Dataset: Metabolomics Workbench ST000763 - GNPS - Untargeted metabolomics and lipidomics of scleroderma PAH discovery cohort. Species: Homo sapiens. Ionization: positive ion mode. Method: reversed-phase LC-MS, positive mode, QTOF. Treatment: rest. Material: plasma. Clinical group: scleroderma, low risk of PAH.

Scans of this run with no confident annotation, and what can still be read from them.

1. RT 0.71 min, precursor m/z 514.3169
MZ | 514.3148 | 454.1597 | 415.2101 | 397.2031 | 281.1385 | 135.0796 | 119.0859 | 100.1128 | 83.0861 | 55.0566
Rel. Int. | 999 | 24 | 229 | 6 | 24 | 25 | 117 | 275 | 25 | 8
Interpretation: Formula candidates: C30H44NO6+ 0.71. Under C30H44NO6+: assigned ions: 415.2101 C24H31O6+, 281.1385 C15H21O5+, 135.0796 C9H11O+, 119.0859 C9H11+, 100.1128 C6H14N+, 83.0861 C6H11+. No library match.

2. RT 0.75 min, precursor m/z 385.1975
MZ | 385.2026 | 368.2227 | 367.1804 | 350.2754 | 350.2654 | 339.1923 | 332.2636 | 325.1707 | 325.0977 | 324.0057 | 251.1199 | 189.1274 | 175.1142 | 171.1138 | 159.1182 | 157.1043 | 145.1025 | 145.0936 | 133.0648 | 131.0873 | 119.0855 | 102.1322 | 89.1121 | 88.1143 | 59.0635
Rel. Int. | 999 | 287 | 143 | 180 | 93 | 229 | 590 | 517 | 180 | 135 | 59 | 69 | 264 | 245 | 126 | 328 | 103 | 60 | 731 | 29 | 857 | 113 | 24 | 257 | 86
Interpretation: Losses from the precursor: CH2O2 to 339.1923. Small ions: 119.0855 C9H11+. Formula: undetermined. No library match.

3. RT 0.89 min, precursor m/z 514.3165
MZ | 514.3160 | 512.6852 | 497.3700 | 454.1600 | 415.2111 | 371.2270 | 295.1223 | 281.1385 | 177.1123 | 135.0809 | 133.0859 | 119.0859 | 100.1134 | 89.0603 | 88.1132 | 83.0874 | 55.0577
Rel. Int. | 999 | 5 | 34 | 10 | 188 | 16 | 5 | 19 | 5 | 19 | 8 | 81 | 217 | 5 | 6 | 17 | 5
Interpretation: Small ions: 135.0809 C9H11O+, 119.0859 C9H11+. Formula: undetermined. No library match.
